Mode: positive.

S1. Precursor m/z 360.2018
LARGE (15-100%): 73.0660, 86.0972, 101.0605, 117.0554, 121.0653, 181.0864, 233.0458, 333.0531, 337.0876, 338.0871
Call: By mass alone: 121.0653 C8H9O+, 117.0554 C5H9O3+, 101.0605 C5H9O2+, 86.0972 C5H12N+. Retention 208 s.

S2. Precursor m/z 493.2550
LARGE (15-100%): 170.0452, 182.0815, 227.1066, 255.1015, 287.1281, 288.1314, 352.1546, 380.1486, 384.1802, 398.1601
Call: Tentative formulas, best first: C25H37N2O8+, score 0.15. Retention 208 s.

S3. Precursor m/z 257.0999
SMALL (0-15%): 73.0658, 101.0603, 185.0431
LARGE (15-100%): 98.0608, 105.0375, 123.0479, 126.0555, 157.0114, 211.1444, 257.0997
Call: By mass alone: 126.0555 C6H8NO2+, 101.0603 C5H9O2+, 98.0608 C5H8NO+, 73.0658 C4H9O+. Retention 208 s.

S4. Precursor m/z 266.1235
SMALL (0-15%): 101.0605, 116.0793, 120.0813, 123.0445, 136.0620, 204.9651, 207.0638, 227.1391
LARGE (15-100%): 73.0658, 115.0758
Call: Tentative composition C10H20NO7+. Estimated probability 0.53. Retention 208 s.
Peak assignments: 73.0658 C4H9O+; 101.0605 C5H9O2+; 115.0758 C6H11O2+; 123.0445 C7H7O2+

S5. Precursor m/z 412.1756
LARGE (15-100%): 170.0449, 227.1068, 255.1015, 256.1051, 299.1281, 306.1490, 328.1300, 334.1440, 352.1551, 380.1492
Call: Reads as metal adduct ion. Estimated probability 0.51. Retention 209 s.

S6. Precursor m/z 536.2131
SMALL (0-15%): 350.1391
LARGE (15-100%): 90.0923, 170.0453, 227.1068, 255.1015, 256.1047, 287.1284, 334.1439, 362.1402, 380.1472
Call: By mass alone: 90.0923 C4H12NO+. Retention 209 s.

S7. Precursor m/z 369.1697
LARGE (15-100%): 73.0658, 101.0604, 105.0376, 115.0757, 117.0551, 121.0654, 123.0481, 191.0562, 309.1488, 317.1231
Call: Mass differences fit C2H4O2 to 309.1488. By mass alone: 121.0654 C8H9O+, 117.0551 C5H9O3+, 115.0757 C6H11O2+, 101.0604 C5H9O2+, 73.0658 C4H9O+. Retention 210 s.

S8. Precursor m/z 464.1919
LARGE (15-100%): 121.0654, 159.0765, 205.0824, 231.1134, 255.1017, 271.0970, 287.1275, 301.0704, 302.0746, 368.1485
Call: By mass alone: 159.0765 C6H11N2O3+, 121.0654 C8H9O+. Tentative formulas, best first: C24H26N5O5+, score 0.16. Retention 210 s.

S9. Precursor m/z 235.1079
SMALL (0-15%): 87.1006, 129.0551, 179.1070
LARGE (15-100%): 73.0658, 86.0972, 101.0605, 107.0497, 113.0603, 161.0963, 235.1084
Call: By mass alone: 129.0551 C6H9O3+, 113.0603 C6H9O2+, 107.0497 C7H7O+, 101.0605 C5H9O2+, 86.0972 C5H12N+. Tentative formulas, best first: C12H15N2O3+, score 0.39. Retention 210 s.

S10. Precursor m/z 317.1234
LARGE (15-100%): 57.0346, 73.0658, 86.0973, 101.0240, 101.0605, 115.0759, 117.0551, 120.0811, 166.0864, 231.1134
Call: By mass alone: 120.0811 C8H10N+, 117.0551 C5H9O3+, 115.0759 C6H11O2+, 101.0605 C5H9O2+, 101.0240 C4H5O3+, 86.0973 C5H12N+, 73.0658 C4H9O+. Retention 210 s.

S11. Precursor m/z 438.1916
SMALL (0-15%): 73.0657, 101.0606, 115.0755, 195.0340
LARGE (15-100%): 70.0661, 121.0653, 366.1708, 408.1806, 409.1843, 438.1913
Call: Tentative formulas, best first: C25H28NO6+, score 0.71. If right, neutral C25H27NO6, [M+H]+. Under C25H28NO6+: assigned ions: 408.1806 C24H26NO5+, 366.1708 C22H24NO4+, 121.0653 C8H9O+, 115.0755 C6H11O2+, 101.0606 C5H9O2+, 73.0657 C4H9O+, 70.0661 C4H8N+. Retention 211 s.

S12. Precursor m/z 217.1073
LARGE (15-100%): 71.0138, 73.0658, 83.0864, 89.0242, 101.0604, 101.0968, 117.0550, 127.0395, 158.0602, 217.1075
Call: Tentative composition C10H17O5+. The call may need more than this one scan. Estimated probability 0.69. Retention 211 s.
Peak assignments: 71.0138 C3H3O2+; 73.0658 C4H9O+; 83.0864 C6H11+; 89.0242 C3H5O3+; 101.0604 C5H9O2+; 101.0968 C6H13O+; 117.0550 C5H9O3+; 127.0395 C6H7O3+ loss of C4H10O2; 217.1075 precursor

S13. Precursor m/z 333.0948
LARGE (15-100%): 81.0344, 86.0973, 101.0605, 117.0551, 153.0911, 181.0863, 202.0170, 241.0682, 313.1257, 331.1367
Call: By mass alone: 117.0551 C5H9O3+, 101.0605 C5H9O2+, 86.0973 C5H12N+, 81.0344 C5H5O+. Retention 211 s.

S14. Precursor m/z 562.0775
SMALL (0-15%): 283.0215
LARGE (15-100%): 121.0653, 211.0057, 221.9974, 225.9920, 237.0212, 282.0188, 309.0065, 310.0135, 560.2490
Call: By mass alone: 121.0653 C8H9O+. Retention 211 s.

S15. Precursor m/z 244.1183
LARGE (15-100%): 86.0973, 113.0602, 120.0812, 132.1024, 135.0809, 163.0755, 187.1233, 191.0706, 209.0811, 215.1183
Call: Mass differences fit H2O + NH3 to 209.0811. Tentative formulas, best first: C11H18NO5+, score 0.74. If right, neutral C11H17NO5, [M+H]+. Under C11H18NO5+: main product ions: 209.0811 C11H13O4+, 191.0706 C11H11O3+, 163.0755 C10H11O2+, 135.0809 C9H11O+, 132.1024 C6H14NO2+, 120.0812 C8H10N+, 113.0602 C6H9O2+, 86.0973 C5H12N+. Retention 212 s.

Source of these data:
Organism or sample type: Fusarium fujikuroi
Acquired on: Q Exactive
Run details: medium: low-nitrogen ICI medium (6 mM NH4NO3); material: culture extract; treatment: unconditioned medium control
Data set: Fusarium
